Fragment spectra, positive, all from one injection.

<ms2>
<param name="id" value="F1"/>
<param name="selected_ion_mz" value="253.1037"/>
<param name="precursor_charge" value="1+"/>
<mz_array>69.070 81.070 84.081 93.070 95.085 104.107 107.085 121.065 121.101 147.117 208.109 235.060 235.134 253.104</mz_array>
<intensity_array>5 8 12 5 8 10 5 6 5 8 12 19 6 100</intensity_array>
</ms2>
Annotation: Small ions: 107.085 C8H11+, 95.085 C7H11+, 93.070 C7H9+, 81.070 C6H9+, 69.070 C5H9+. tR 2.6 min.

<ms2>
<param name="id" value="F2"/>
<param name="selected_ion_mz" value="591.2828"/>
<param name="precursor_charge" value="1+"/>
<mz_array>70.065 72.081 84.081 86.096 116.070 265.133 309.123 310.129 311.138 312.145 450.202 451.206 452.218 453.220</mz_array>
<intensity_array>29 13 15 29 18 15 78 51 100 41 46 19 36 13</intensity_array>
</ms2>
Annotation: Small ions: 116.070 C5H10NO2+, 86.096 C5H12N+, 84.081 C5H10N+, 72.081 C4H10N+, 70.065 C4H8N+. tR 2.6 min.

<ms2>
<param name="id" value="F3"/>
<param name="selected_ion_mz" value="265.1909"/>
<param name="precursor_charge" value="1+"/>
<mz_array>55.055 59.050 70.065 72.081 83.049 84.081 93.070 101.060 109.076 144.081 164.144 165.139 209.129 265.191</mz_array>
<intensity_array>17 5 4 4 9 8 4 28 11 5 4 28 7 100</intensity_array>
<label>"C4H7+" "C3H7O+" "C4H8N+" "C4H10N+" "C5H7O+" "C5H10N+" "C7H9+" "C5H9O2+" "C6H9N2+" "C10H10N+" "C11H18N+" "C10H17N2+" "C11H17N2O2+ loss of C4H8" "C15H25N2O2+ (precursor)"</label>
</ms2>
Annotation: Best ion formula, uncertain: C15H25N2O2+. Confidence 0.79. tR 2.6 min.

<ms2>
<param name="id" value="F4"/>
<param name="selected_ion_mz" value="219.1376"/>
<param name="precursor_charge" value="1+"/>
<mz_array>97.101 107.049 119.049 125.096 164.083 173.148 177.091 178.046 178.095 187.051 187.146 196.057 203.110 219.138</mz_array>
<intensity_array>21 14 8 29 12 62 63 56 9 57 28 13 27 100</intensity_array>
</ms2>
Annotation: Neutral losses: C3H6 to 177.091. Small ions: 97.101 C7H13+. tR 2.8 min.

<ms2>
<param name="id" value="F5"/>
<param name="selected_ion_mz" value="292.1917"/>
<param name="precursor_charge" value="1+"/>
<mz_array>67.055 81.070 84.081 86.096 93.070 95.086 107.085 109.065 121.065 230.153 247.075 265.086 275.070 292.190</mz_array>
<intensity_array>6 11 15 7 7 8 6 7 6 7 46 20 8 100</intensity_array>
<label>"C5H7+" "C6H9+" "C5H10N+" "C5H12N+" "C7H9+" "C7H11+" "C8H11+" "C7H9O+" "C8H9O+" "C15H20NO+ loss of C2H6O2" "" "" "" "C17H26NO3+ (precursor)"</label>
</ms2>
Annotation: Best ion formula, uncertain: C17H26NO3+. Confidence 0.76. tR 2.7 min.

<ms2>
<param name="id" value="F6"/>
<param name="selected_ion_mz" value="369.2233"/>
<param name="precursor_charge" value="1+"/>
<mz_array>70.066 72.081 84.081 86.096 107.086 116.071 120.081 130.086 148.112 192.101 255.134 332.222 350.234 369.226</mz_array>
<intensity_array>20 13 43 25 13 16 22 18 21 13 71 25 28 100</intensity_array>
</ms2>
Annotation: Small ions: 148.112 C10H14N+, 120.081 C8H10N+, 116.071 C5H10NO2+, 107.086 C8H11+, 86.096 C5H12N+, 84.081 C5H10N+, 72.081 C4H10N+, 70.066 C4H8N+. tR 2.7 min.

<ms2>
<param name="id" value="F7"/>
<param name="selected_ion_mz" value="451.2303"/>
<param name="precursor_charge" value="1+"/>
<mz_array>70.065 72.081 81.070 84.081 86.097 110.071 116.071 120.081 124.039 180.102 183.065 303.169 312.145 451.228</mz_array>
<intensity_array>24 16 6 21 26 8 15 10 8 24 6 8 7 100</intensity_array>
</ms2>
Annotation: Small ions: 120.081 C8H10N+, 116.071 C5H10NO2+, 86.097 C5H12N+, 84.081 C5H10N+, 81.070 C6H9+, 72.081 C4H10N+, 70.065 C4H8N+. tR 2.7 min.

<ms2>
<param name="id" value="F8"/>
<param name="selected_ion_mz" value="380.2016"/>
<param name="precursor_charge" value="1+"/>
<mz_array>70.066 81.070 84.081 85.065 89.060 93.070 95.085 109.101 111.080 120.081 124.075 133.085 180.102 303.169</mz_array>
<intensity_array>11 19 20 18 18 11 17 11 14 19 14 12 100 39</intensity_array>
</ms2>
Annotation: Formula candidates: C15H30N3O8+ 0.67. Under C15H30N3O8+: peaks explained: 180.102 C10H14NO2+, 124.075 C7H10NO+, 120.081 C8H10N+, 111.080 C7H11O+, 109.101 C8H13+, 95.085 C7H11+, 93.070 C7H9+, 89.060 C4H9O2+, 85.065 C5H9O+, 84.081 C5H10N+, 81.070 C6H9+, 70.066 C4H8N+. tR 2.7 min.

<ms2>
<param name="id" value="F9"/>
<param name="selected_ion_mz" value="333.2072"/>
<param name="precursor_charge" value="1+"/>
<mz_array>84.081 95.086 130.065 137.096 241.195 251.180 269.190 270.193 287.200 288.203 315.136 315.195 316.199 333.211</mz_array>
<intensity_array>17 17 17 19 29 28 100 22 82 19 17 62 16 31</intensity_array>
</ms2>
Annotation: Neutral losses: H2O to 315.195. Small ions: 130.065 C9H8N+, 95.086 C7H11+, 84.081 C5H10N+. tR 2.7 min.

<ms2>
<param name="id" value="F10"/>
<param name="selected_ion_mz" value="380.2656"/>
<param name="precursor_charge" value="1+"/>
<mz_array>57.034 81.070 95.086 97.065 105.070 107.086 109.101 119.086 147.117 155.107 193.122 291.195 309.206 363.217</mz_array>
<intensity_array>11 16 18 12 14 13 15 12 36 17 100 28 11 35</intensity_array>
<label>"C3H5O+" "C6H9+" "C7H11+" "C6H9O+" "C8H9+" "C8H11+" "C8H13+" "C9H11+" "C11H15+" "C9H15O2+" "C12H17O2+" "C18H27O3+ loss of H11NO4" "C18H29O4+ loss of H9NO3" ""</label>
</ms2>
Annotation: Best ion formula, uncertain: C18H38NO7+. A better scan would help confirm this. Confidence 0.67. tR 2.6 min.

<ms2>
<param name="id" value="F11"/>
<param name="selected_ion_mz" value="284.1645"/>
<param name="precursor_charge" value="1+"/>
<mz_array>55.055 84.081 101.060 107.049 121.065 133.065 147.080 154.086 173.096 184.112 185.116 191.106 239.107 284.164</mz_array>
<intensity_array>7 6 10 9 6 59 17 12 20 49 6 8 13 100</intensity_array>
<label>"C4H7+" "" "C5H9O2+" "C7H7O+" "C8H9O+" "C9H9O+" "C10H11O+" "C8H12NO2+" "C12H13O+" "C13H14N+" "" "C12H15O2+ loss of C6H7N" "C16H15O2+ loss of C2H7N" "C18H22NO2+ (precursor)"</label>
</ms2>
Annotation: Best ion formula, uncertain: C18H22NO2+. Confidence 0.76. tR 2.7 min.

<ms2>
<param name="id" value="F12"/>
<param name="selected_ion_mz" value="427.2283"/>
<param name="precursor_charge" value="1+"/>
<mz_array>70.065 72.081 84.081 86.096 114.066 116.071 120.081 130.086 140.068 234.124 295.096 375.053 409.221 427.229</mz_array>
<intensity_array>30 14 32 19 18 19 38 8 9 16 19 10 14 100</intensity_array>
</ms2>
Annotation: Small ions: 120.081 C8H10N+, 116.071 C5H10NO2+, 86.096 C5H12N+, 84.081 C5H10N+, 72.081 C4H10N+, 70.065 C4H8N+. tR 2.6 min.

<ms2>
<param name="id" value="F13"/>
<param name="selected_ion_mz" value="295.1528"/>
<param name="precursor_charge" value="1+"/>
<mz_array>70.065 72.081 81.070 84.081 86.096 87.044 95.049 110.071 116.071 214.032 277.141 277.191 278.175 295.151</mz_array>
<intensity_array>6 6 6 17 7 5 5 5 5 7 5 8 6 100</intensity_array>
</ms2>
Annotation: Neutral losses: H2O to 277.141. Small ions: 116.071 C5H10NO2+, 87.044 C4H7O2+, 86.096 C5H12N+, 84.081 C5H10N+, 81.070 C6H9+, 72.081 C4H10N+, 70.065 C4H8N+. tR 2.6 min.

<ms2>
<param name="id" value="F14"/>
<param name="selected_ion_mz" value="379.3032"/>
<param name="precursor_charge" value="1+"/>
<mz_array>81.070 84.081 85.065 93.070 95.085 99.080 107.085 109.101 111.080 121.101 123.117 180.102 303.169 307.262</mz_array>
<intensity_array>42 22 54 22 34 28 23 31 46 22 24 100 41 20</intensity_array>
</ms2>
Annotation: Small ions: 123.117 C9H15+, 109.101 C8H13+, 107.085 C8H11+, 95.085 C7H11+, 93.070 C7H9+, 84.081 C5H10N+, 81.070 C6H9+. tR 2.7 min.

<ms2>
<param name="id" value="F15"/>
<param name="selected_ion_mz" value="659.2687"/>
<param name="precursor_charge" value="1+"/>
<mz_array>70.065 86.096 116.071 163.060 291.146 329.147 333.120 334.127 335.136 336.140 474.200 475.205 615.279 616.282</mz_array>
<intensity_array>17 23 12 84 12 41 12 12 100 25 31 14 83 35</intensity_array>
<label>"C4H8N+" "C5H12N+" "C5H10NO2+" "" "" "" "" "" "" "" "" "" "C32H40N4NaO7+ loss of CO2" ""</label>
</ms2>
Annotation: Best ion formula, uncertain: C33H40N4NaO9+. Class: Tetrapyrroles and derivatives. Confidence 0.74. tR 2.6 min.

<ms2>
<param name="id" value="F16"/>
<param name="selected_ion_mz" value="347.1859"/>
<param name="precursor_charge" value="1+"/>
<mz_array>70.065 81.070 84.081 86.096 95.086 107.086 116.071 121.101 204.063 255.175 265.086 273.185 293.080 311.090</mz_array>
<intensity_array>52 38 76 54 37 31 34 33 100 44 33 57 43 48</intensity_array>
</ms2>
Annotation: Neutral losses: C2H2O3 to 273.185. Small ions: 116.071 C5H10NO2+, 107.086 C8H11+, 95.086 C7H11+, 86.096 C5H12N+, 84.081 C5H10N+, 81.070 C6H9+, 70.065 C4H8N+. tR 2.6 min.

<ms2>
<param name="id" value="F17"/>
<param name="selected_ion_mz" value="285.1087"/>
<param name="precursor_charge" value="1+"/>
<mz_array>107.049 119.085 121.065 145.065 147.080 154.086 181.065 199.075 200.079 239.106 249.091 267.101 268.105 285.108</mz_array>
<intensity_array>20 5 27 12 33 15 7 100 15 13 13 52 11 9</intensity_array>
<label>"C7H7O+" "C9H11+" "C8H9O+" "C10H9O+" "C10H11O+" "" "C13H9O+" "C13H11O2+ loss of C2H7NaO2" "" "" "" "" "" "C15H18NaO4+ (precursor)"</label>
</ms2>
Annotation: Best ion formula, uncertain: C15H18NaO4+. This ion alone may not settle the call. Confidence 0.85. tR 2.7 min.

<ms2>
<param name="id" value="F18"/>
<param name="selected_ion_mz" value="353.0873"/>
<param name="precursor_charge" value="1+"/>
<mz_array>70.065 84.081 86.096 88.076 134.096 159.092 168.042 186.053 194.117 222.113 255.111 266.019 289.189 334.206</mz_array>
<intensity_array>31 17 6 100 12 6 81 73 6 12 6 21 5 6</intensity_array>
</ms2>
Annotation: Reads as metal adduct ion. Confidence 0.54. tR 2.7 min.

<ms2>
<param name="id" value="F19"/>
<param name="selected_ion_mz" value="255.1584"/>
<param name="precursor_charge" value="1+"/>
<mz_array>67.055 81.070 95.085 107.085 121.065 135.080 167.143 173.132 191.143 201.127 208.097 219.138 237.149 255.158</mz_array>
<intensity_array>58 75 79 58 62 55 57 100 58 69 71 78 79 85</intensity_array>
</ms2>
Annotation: Neutral losses: H2O to 237.149, 2 H2O to 219.138, 3 H2O to 201.127, CH2O2 + H2O to 191.143. Small ions: 107.085 C8H11+, 95.085 C7H11+, 81.070 C6H9+, 67.055 C5H7+. tR 2.7 min.

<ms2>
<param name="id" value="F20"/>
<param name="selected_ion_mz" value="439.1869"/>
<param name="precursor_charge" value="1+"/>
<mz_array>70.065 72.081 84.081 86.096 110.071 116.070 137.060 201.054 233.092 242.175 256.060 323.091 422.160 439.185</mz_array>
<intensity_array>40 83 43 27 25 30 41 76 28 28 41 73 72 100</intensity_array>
<label>"C4H8N+" "C4H10N+" "C5H10N+" "C5H12N+" "" "C5H10NO2+" "C8H9O2+" "C12H9O3+" "C12H13N2O3+" "" "C14H10NO4+" "C19H15O5+" "C24H24NO6+ loss of NH3" "C24H27N2O6+ (precursor)"</label>
</ms2>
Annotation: C24H27N2O6+; most likely C24H26N2O6 as [M+H]+. No structure assigned. Confidence 0.78. tR 2.6 min.

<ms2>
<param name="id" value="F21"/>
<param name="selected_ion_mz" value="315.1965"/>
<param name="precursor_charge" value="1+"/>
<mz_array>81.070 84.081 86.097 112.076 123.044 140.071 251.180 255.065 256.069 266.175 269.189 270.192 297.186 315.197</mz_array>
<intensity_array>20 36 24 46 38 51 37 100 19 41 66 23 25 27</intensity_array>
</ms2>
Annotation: Neutral losses: H2O to 297.186, CH2O2 + H2O to 251.180. Small ions: 86.097 C5H12N+, 84.081 C5H10N+, 81.070 C6H9+. tR 2.7 min.

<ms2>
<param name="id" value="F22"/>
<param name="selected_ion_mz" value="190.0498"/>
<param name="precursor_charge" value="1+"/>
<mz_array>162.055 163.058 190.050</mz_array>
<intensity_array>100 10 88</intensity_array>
<label>"C9H8NO2+ loss of CO" "" "C10H8NO3+ (precursor)"</label>
</ms2>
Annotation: [M+H]+ of C10H7NO3, probably Kynurenic acid, O=C(O)c1cc(=O)c2ccccc2[nH]1. Confidence 0.79. tR 2.7 min.
Possible structures for C10H7NO3 [M+H]+ (probability): Kynurenic acid, O=C(O)c1cc(=O)c2ccccc2[nH]1, p=0.79 | 8-hydroxy-2-quinolinecarboxylic acid, O=C(O)c1ccc2cccc(O)c2n1, p=0.05 | none of these, p=0.16

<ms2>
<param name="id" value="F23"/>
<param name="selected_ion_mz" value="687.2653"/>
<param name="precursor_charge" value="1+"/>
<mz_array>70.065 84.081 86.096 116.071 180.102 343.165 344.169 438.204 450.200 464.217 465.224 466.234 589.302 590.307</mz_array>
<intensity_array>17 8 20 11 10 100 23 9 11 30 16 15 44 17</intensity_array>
<label>"C4H8N+" "C5H10N+" "C5H12N+" "C5H10NO2+" "C10H14NO2+" "" "" "" "" "" "" "" "" ""</label>
</ms2>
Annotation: Best ion formula, uncertain: C34H40N4NaO10+. This ion alone may not settle the call. Confidence 0.64. tR 2.7 min.

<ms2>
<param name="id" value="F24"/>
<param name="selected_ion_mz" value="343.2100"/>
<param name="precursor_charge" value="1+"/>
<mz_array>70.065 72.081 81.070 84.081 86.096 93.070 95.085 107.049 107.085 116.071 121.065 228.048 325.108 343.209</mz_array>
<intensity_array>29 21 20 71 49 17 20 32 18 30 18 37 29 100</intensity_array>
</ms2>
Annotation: Small ions: 116.071 C5H10NO2+, 107.085 C8H11+, 95.085 C7H11+, 93.070 C7H9+, 86.096 C5H12N+, 84.081 C5H10N+, 81.070 C6H9+, 72.081 C4H10N+, 70.065 C4H8N+. tR 2.7 min.

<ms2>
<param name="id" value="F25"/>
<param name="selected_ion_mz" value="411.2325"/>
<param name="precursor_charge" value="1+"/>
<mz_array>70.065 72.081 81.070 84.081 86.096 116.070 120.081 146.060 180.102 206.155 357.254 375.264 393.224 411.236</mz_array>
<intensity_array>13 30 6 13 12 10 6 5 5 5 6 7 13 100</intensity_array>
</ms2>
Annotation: Neutral losses: H2O to 393.224. Small ions: 120.081 C8H10N+, 116.070 C5H10NO2+, 86.096 C5H12N+, 84.081 C5H10N+, 81.070 C6H9+, 72.081 C4H10N+, 70.065 C4H8N+. tR 2.7 min.

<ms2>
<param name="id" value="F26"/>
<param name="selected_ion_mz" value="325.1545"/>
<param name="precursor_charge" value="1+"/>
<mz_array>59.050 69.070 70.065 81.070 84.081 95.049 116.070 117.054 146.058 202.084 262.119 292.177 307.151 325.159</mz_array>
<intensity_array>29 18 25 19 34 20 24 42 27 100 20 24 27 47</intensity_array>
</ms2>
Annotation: Small ions: 117.054 C5H9O3+, 116.070 C5H10NO2+, 84.081 C5H10N+, 81.070 C6H9+, 70.065 C4H8N+, 69.070 C5H9+, 59.050 C3H7O+. tR 2.7 min.

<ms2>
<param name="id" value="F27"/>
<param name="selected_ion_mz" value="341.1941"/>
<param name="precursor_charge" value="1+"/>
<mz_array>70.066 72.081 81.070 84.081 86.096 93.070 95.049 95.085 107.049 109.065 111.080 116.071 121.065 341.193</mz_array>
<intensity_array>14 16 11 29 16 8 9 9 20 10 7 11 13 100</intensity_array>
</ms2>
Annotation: Small ions: 116.071 C5H10NO2+, 95.085 C7H11+, 93.070 C7H9+, 86.096 C5H12N+, 84.081 C5H10N+, 81.070 C6H9+, 72.081 C4H10N+, 70.066 C4H8N+. tR 2.7 min.

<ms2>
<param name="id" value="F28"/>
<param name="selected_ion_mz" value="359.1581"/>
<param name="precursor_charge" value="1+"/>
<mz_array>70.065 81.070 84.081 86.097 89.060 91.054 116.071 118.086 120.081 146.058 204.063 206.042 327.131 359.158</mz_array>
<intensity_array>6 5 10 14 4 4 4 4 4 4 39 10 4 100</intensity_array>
<label>"C4H8N+" "C6H9+" "C5H10N+" "C5H12N+" "" "C7H7+" "C5H10NO2+" "C5H12NO2+" "C8H10N+" "C7H9NNaO+" "C9H11NNaO3+" "C8H9NNaO4+" "C16H20N2NaO4+ loss of CH4O" "C17H24N2NaO5+ (precursor)"</label>
</ms2>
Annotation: C17H24N2NaO5+; most likely C17H24N2O5 as [M+Na]+. No structure assigned. A better scan would help confirm this. Confidence 0.72. tR 2.7 min.

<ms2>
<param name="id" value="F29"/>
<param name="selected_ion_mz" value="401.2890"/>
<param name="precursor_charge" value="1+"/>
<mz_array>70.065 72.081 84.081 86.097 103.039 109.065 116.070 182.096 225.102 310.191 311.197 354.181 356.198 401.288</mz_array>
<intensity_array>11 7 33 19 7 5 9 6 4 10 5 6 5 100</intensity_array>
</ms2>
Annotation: Small ions: 116.070 C5H10NO2+, 103.039 C4H7O3+, 86.097 C5H12N+, 84.081 C5H10N+, 72.081 C4H10N+, 70.065 C4H8N+. tR 2.7 min.

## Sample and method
Species: Mus musculus
Mass spectrometer: Q Exactive
Study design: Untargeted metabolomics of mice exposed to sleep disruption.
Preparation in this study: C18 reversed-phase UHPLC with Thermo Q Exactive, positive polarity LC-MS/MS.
Treatment: sleep disruption (group not specified)
Method: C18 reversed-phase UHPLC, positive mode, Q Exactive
Strain: C57BL/6N
Project: ONR MouseStudy
Keywords: Sleep disruption
